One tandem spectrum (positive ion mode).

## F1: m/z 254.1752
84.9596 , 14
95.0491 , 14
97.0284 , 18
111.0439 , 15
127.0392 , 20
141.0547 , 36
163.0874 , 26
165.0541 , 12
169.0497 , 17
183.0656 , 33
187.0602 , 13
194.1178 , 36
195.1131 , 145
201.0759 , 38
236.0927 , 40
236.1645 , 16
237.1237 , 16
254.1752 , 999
Tentative composition C14H24NO3+. The call may need more than this one scan. Eluted at 43 s.

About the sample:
Source given for the study: environmental samples
Acquired on: Q Exactive
Method: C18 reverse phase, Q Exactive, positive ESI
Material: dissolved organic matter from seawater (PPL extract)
Extract: solid phase extraction (PPL), methanol
Data set: Lab ETNP 2017 and 2018
Keywords: DOM, marine metabolomes
MassIVE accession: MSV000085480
